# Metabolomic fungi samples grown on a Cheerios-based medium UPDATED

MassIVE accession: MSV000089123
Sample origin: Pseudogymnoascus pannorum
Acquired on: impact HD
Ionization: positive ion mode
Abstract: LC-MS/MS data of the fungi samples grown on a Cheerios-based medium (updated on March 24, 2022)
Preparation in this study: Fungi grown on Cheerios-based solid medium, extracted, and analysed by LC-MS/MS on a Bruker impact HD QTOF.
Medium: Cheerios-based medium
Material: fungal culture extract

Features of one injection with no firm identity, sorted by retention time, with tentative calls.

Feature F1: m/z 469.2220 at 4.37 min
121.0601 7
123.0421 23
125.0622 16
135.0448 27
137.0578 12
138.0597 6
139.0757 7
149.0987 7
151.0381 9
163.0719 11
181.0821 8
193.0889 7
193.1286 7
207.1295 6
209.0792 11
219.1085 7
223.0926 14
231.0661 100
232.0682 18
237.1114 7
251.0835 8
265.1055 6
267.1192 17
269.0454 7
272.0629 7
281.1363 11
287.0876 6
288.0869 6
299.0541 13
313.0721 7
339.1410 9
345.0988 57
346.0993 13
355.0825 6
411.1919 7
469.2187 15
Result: Composition C27H33O7+; not identified further. This scan alone may not settle the call.

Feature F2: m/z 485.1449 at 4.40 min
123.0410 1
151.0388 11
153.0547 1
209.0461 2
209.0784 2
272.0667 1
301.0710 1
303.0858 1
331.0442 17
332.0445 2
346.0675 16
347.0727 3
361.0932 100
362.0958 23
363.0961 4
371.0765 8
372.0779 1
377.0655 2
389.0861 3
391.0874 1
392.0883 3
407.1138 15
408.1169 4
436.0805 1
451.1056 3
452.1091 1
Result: Ion formula probably C25H25O10+. Another ion of the same compound would help confirm this.

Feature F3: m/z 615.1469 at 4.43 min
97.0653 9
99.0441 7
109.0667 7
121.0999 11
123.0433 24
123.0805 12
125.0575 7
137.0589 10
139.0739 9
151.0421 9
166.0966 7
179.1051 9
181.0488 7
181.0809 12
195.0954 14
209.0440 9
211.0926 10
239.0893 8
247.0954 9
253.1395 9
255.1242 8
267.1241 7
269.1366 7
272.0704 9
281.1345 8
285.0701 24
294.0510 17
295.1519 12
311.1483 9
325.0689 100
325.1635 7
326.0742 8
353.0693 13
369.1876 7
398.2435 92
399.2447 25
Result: Low-mass fragments fit 123.0805 C8H11O+, 99.0441 C5H7O2+, 97.0653 C6H9O+.
